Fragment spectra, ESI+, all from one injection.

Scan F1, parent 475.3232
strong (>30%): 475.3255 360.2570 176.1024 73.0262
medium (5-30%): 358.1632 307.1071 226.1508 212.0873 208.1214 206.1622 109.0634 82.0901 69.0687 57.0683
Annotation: Composition C23H48NaO8+; not identified further. This ion alone may not settle the call. RT = 134 s

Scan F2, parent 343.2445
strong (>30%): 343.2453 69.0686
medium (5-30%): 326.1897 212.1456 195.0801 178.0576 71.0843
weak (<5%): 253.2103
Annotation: Composition C17H36NaO5+; not identified further. This ion alone may not settle the call. RT = 136 s

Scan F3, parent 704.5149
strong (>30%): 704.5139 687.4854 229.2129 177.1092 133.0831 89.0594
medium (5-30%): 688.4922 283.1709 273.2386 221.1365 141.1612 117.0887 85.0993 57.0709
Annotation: Composition C38H75NO8P+; not identified further. This scan alone may not settle the call. RT = 137 s

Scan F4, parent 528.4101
strong (>30%): 528.4128 [C26H58NO9+ precursor]
medium (5-30%): 512.3885 511.3818 [C26H55O9+ loss of NH3] 133.0853 [C6H13O3+] 89.0611
weak (<5%): 514.3798 513.3856 273.2363 229.2113 185.1886 [C12H25O+] 177.1143 161.1150 99.1137 87.0440 [C4H7O2+]
Annotation: C26H58NO9+; most likely C26H54O9 as [M+NH4]+. No structure assigned. This scan alone may not settle the call. RT = 140 s.
Structure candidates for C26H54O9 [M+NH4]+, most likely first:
- CCCCCCCCCCOCCOCCOCCOCCOCCOCCOCCOCCO: 47%
- something else: 53%

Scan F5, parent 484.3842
strong (>30%): 484.3852 [C24H54NO8+ precursor] 468.3617 467.3540 [C24H51O8+ loss of NH3]
medium (5-30%): 327.1994 [C14H31O8+] 273.2417 229.2194 133.0880 117.0879 89.0636 85.1044
weak (<5%): 450.2482 134.0939 91.0623 87.1091
Annotation: Ion formula probably C24H54NO8+. This scan alone may not settle the call. RT = 141 s.
Structure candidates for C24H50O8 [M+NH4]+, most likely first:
- CCCCCCCCCCOCCOCCOCCOCCOCCOCCOCCO: 24%
- something else: 76%

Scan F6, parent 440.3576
strong (>30%): 440.3583 [C22H50NO7+ precursor] 424.3357 423.3329 [C22H47O7+ loss of NH3]
medium (5-30%): 425.3398 283.1776 133.0858 [C6H13O3+] 89.0593 [C4H9O2+] 71.0841 [C5H11+]
weak (<5%): 273.2361 229.2202 177.1120 [C8H17O4+] 134.0903 85.1009 57.0708
Annotation: [M+NH4]+ of C22H46O7; a weak lead is CCCCCCCCCCOCCOCCOCCOCCOCCOCCO or something close to it. Likely class: Organooxygen compounds. RT = 141 s.
Structure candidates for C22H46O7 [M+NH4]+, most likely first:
- CCCCCCCCCCOCCOCCOCCOCCOCCOCCO: 60%
- CC(C)CCCCCCCOCCOCCOCCOCCOCCOCCO: 5%
- CCCCCC(CCC)COCCOCCOCCOCCOCCOCCO: 3%
- something else: 32%

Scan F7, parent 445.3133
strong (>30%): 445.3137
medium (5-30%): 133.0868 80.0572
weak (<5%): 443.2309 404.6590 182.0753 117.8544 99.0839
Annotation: Composition C22H46NaO7+; not identified further. This ion alone may not settle the call. RT = 142 s

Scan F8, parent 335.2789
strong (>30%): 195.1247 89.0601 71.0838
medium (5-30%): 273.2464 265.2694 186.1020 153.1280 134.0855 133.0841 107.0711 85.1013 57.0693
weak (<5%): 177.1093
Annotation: By mass alone: 89.0601 C4H9O2+, 85.1013 C6H13+, 71.0838 C5H11+, 57.0693 C4H9+. RT = 143 s

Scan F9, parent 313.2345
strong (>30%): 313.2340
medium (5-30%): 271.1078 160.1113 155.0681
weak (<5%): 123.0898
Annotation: Composition C16H34NaO4+; not identified further. This ion alone may not settle the call. RT = 144 s

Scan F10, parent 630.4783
strong (>30%): 630.4788 [C31H68NO11+ precursor]
medium (5-30%): 613.4509 [C31H65O11+ loss of NH3] 221.1340 [C17H17+] 133.0849 [C6H13O3+] 57.0685 [C4H9+]
weak (<5%): 614.4554 265.1564 [C19H21O+] 243.2260 190.0844 [C11H12NO2+] 177.1088 155.1739 117.0905 [C6H13O2+] 99.1137 89.0596 [C4H9O2+]
Annotation: Ion formula probably C31H68NO11+. RT = 145 s.
Structure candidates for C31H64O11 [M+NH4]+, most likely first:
- CCCCCCCCCCCOCCOCCOCCOCCOCCOCCOCCOCCOCCOCCO: 11%
- CCCCCC(CCCCC)OCCOCCOCCOCCOCCOCCOCCOCCOCCOCCO: 3%
- something else: 86%

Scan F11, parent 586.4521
strong (>30%): 133.0845 [C6H13O3+] 89.0589 [C4H9O2+]
medium (5-30%): 569.4213 [C29H61O10+ loss of NH3] 287.2538 243.2294 [C15H31O2+] 221.1347 179.1179 177.1110 [C8H17O4+] 161.1145 155.1819 134.0859 85.1002 [C6H13+] 71.0850 [C5H11+] 57.0709 [C4H9+]
Annotation: [M+NH4]+ of C29H60O10; a weak lead is CCCCCCCCCCCOCCOCCOCCOCCOCCOCCOCCOCCOCCO or something close to it. RT = 147 s.
Structure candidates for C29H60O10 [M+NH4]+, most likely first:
- CCCCCCCCCCCOCCOCCOCCOCCOCCOCCOCCOCCOCCO: 66%
- something else: 34%

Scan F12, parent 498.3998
strong (>30%): 498.4025 [C25H56NO8+ precursor] 481.3734 [C25H53O8+ loss of NH3]
medium (5-30%): 482.3793 327.1930 243.2281 177.1088 133.0837 89.0602 [C4H9O2+] 85.0999 [C6H13+] 57.0686 [C4H9+]
weak (<5%): 437.3392 287.2514 199.2040 [C13H27O+] 97.0612
Annotation: C25H56NO8+; most likely C25H52O8 as [M+NH4]+. No structure assigned. This scan alone may not settle the call. RT = 148 s.
Structure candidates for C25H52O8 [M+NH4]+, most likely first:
- CCCCCCCCCCCOCCOCCOCCOCCOCCOCCOCCO: 42%
- something else: 58%

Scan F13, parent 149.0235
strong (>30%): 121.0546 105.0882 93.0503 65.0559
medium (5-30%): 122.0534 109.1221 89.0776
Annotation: Ion formula probably C8H5O3+. This scan alone may not settle the call. RT = 152 s

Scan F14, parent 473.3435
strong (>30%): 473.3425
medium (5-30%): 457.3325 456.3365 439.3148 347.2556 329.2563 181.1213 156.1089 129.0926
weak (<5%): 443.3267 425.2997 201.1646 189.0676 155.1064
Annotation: Ion formula probably C24H50NaO7+. This ion alone may not settle the call. RT = 156 s

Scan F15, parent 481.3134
strong (>30%): 481.3131 [C25H46NaO7+ precursor]
medium (5-30%): 339.2121 325.1950 [C16H30NaO5+] 321.2043 [C17H30NaO4+] 183.0964
weak (<5%): 340.2231 326.2024 307.1889 [C16H28NaO4+] 283.1828 239.1226 [C11H20NaO4+] 197.1140 [C9H18NaO3+] 177.1077 151.0926 133.0989
Annotation: C25H46NaO7+; most likely C25H46O7 as [M+Na]+. No structure assigned. This scan alone may not settle the call. RT = 160 s.
Structure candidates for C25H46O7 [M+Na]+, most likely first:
- CCCCCCCCCCCCCCCC(CC(=O)OC(CO)COC(C)=O)OC(C)=O: 13%
- something else: 87%

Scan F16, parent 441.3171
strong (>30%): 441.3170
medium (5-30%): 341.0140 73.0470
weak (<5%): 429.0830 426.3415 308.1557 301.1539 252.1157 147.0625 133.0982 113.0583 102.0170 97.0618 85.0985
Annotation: Likely siloxane background ion. This scan alone may not settle the call. RT = 163 s

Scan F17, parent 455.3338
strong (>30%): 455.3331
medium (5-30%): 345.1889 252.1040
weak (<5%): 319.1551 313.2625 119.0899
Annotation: Ion formula probably C24H48NaO6+. This scan alone may not settle the call. RT = 171 s

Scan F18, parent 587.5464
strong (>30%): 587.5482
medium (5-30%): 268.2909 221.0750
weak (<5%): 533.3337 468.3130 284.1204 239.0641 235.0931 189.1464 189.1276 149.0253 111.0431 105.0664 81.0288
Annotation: Ion formula probably C36H72N2NaO2+. This ion alone may not settle the call. RT = 177 s

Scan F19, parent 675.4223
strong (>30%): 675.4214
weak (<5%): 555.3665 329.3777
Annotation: Ion formula probably C40H60NaO7+. This scan alone may not settle the call. RT = 197 s

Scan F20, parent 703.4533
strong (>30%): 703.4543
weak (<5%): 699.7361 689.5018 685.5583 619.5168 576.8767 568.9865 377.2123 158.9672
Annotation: Ion formula probably C42H64NaO7+. This scan alone may not settle the call. RT = 199 s

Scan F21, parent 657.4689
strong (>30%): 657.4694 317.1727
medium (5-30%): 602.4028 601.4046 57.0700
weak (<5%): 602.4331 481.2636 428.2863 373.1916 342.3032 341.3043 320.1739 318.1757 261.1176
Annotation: Losses from the precursor: C4H8 to 601.4046. By mass alone: 57.0700 C4H9+. RT = 202 s

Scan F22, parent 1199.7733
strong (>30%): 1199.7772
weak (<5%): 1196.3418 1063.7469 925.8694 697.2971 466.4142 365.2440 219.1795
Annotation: Likely Antioxidant 1010, CC(C)(C)c1cc(CCC(=O)OCC(COC(=O)CCc2cc(C(C)(C)C)c(O)c(C(C)(C)C)c2)(COC(=O)CCc2cc(C(C)(C)C)c(O)c(C(C)(C)C)c2)COC(=O)CCc2cc(C(C)(C)C)c(O)c(C(C)(C)C)c2)cc(C(C)(C)C)c1O (C73H108O12, [M+Na]+). This scan alone may not settle the call. RT = 203 s.
Structure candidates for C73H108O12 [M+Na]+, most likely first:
- Antioxidant 1010, CC(C)(C)c1cc(CCC(=O)OCC(COC(=O)CCc2cc(C(C)(C)C)c(O)c(C(C)(C)C)c2)(COC(=O)CCc2cc(C(C)(C)C)c(O)c(C(C)(C)C)c2)COC(=O)CCc2cc(C(C)(C)C)c(O)c(C(C)(C)C)c2)cc(C(C)(C)C)c1O: 89%
- something else: 11%

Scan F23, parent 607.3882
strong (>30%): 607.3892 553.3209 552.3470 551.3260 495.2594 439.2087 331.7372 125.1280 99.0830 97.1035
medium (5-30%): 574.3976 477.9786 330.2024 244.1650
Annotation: Ion formula probably C38H56O4P+. This scan alone may not settle the call. RT = 208 s

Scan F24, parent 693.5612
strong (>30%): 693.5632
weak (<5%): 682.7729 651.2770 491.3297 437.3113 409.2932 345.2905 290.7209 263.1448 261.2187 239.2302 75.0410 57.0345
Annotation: Ion formula probably C40H78NaO7+. This scan alone may not settle the call. RT = 210 s

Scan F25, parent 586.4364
strong (>30%): 586.4358 [C36H61NO3P+ precursor] 530.3721 [C32H53NO3P+ loss of C4H8] 474.3127 [C28H45NO3P+]
medium (5-30%): 555.5842 532.3749 531.3784 476.3385 475.3128 474.3416 421.2434 311.2606 283.2649 250.1176 250.0652
Annotation: C36H61NO3P+; most likely C36H60NO3P as [M+H]+. No structure assigned. This scan alone may not settle the call. RT = 214 s.
Structure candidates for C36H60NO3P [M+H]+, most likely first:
- CCCCN(CCCC)P(=O)(Oc1ccc(C(C)(C)C)cc1C(C)(C)C)Oc1ccc(C(C)(C)C)cc1C(C)(C)C (in silico): 9%
- CC(C)(C)c1cc(C(C)(C)C)c(OP(N)(=O)Oc2c(C(C)(C)C)cc(C(C)(C)C)cc2C(C)(C)C)c(C(C)(C)C)c1 (in silico): 3%
- something else: 88%

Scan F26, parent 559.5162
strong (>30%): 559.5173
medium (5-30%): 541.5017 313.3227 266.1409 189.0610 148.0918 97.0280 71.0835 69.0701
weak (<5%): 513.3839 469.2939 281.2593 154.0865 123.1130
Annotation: Composition C34H68N2NaO2+; not identified further. This ion alone may not settle the call. RT = 215 s

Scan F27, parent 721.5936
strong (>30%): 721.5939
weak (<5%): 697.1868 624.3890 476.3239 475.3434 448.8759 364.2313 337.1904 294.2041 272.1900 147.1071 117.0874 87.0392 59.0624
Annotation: Ion formula probably C51H77O2+. This scan alone may not settle the call. RT = 215 s

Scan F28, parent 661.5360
strong (>30%): 661.5376 [C39H74NaO6+ precursor]
weak (<5%): 658.8622 607.3944 552.3288 495.2688 352.2579 316.2125 312.2896 223.2411 [C16H31+] 87.0438 [C4H7O2+] 57.0707 [C4H9+]
Annotation: Ion formula probably C39H74NaO6+. This scan alone may not settle the call. RT = 217 s

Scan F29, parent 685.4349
strong (>30%): 685.4376 [C42H63NaO4P+ precursor]
weak (<5%): 491.3853 73.0653 [C4H9O+]
Annotation: C42H63NaO4P+; most likely C42H63O4P as [M+Na]+. No structure assigned. This ion alone may not settle the call. RT = 222 s

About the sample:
Species: Antarctic bacteria
Instrument: Agilent QTOF
Treatment: untreated control
Medium: ISP4
Project: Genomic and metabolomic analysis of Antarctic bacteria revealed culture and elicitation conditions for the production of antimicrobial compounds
